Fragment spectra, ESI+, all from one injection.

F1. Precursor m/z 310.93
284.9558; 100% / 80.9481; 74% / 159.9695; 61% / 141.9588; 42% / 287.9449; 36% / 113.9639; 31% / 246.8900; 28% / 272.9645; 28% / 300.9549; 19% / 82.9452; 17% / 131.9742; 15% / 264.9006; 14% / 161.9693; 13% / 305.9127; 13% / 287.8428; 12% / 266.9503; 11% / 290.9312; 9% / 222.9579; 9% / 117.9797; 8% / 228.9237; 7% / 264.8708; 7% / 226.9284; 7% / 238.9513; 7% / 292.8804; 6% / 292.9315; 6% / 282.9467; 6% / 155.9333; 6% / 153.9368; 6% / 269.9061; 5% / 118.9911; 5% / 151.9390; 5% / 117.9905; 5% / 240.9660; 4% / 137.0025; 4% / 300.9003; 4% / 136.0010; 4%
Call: Reads as inorganic or metal-containing ion. Elutes at 0.6 min.

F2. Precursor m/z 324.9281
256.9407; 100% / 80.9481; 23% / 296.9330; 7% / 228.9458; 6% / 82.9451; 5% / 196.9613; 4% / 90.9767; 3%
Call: Reads as inorganic or metal-containing ion. Elutes at 0.6 min.

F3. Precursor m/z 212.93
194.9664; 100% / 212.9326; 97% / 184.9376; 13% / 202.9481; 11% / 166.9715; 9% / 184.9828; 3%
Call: Reads as inorganic or metal-containing ion. Elutes at 0.8 min.

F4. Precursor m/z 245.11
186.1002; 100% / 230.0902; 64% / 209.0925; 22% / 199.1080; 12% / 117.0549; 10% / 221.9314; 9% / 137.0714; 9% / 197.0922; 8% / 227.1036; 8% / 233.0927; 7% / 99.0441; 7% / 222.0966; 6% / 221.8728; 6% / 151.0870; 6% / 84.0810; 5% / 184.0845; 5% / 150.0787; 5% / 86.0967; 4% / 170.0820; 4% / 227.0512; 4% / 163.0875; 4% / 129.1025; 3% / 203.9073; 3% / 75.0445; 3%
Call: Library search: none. No confident formula. Low-mass fragments fit 117.0549 C5H9O3+, 84.0810 C5H10N+. Elutes at 0.8 min.

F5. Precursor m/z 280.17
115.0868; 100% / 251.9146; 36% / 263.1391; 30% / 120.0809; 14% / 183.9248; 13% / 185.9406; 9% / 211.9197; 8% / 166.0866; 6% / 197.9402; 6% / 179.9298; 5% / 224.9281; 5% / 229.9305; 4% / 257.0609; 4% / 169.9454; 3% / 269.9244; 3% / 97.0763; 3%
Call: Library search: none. No confident formula. Low-mass fragments fit 120.0809 C8H10N+, 115.0868 C5H11N2O+. Elutes at 1.1 min.

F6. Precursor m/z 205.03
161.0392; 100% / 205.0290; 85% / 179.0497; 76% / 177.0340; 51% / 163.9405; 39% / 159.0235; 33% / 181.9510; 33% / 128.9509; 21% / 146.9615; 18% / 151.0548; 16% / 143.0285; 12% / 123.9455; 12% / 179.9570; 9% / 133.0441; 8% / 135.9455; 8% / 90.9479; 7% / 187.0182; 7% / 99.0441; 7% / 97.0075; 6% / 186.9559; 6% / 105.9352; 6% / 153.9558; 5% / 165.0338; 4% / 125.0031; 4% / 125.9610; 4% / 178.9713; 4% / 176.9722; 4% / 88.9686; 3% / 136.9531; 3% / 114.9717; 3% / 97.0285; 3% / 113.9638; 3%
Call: Probably not a sample metabolite as such: calcium adduct ion, CaC11H10Na+. Elutes at 1.3 min.

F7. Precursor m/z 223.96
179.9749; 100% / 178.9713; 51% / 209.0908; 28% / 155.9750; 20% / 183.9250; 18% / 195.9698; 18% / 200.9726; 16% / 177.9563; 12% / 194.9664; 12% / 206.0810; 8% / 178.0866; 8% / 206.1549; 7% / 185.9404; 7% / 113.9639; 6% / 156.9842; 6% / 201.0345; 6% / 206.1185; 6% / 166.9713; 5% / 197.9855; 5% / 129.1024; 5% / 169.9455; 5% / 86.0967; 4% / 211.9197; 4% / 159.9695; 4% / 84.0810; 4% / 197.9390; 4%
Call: Reads as inorganic or metal-containing ion. Elutes at 1.7 min.

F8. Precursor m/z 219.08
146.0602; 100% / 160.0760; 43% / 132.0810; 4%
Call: Probably not a sample metabolite as such: calcium adduct ion, CaC10H15N2O+. Elutes at 2.1 min.

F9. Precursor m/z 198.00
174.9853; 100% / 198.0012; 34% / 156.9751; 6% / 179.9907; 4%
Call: Reads as inorganic or metal-containing ion. Elutes at 2.3 min.

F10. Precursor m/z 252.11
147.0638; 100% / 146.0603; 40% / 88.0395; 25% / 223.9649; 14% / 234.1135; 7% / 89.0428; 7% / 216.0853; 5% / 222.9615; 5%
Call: Reads as siloxane background ion. Elutes at 2.4 min.

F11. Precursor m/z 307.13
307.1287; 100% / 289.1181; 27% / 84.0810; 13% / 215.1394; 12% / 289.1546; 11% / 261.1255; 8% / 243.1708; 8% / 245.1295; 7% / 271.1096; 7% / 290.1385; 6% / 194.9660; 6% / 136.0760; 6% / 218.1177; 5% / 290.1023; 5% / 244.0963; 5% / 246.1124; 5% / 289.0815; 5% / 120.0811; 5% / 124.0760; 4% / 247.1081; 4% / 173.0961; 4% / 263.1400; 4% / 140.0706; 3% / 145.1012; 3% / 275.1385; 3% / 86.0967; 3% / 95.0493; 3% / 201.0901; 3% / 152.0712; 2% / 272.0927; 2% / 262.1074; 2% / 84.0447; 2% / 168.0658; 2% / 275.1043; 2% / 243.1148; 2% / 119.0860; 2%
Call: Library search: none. No confident formula. Low-mass fragments fit 168.0658 C8H10NO3+, 152.0712 C8H10NO2+, 145.1012 C11H13+, 136.0760 C8H10NO+, 124.0760 C7H10NO+, 120.0811 C8H10N+, 119.0860 C9H11+, 95.0493 C6H7O+, 86.0967 C5H12N+, 84.0810 C5H10N+, 84.0447 C4H6NO+. Elutes at 2.6 min.

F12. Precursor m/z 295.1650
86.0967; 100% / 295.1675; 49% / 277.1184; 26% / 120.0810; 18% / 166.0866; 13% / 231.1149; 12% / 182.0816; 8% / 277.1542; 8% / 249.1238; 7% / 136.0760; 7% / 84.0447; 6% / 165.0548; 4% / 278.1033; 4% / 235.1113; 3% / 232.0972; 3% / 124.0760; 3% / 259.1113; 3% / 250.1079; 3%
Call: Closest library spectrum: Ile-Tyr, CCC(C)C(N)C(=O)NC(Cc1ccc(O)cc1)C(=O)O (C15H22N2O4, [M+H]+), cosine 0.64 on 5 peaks; too weak to name it. No confident formula. Low-mass fragments fit 136.0760 C8H10NO+, 120.0810 C8H10N+, 86.0967 C5H12N+, 84.0447 C4H6NO+. Elutes at 2.7 min.

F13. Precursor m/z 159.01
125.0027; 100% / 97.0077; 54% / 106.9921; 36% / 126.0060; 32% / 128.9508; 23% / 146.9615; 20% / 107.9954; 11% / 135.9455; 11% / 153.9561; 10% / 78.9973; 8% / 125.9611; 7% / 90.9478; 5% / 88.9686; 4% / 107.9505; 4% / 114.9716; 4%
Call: Probably not a sample metabolite as such: calcium adduct ion, CaC6H5N3+. Elutes at 2.7 min.

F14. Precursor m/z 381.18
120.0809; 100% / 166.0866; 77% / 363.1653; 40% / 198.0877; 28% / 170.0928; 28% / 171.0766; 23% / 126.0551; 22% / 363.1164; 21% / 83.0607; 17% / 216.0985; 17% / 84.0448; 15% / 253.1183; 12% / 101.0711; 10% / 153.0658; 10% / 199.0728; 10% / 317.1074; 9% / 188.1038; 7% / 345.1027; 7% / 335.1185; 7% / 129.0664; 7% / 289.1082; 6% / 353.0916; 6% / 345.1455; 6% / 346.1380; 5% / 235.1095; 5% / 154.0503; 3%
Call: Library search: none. No confident formula. Low-mass fragments fit 171.0766 C7H11N2O3+, 129.0664 C5H9N2O2+, 126.0551 C6H8NO2+, 120.0809 C8H10N+, 101.0711 C4H9N2O+, 84.0448 C4H6NO+, 83.0607 C4H7N2+. Elutes at 2.7 min.

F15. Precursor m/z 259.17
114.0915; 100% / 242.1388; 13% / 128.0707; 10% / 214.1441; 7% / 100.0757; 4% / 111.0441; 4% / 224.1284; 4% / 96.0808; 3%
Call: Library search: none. No confident formula. Elutes at 2.9 min.

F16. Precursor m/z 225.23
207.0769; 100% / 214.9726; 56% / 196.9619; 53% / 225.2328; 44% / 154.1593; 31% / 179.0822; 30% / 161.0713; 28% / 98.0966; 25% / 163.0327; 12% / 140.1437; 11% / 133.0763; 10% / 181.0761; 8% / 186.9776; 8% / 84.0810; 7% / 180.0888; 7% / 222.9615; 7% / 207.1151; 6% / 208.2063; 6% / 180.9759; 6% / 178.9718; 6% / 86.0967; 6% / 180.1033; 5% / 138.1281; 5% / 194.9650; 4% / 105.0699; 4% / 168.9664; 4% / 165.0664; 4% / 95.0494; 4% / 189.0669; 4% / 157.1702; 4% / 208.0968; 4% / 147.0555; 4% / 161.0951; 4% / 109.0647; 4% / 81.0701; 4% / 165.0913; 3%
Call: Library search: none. No confident formula. Elutes at 3.0 min.

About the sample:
Species named by the depositors: Pseudonitzschia
Acquired on: Q-Exactive
Sample: material: coastal seawater dissolved organic matter; extract: unfiltered; setting: coastal seawater site
Project: Pseudonitzschia Metabolomes
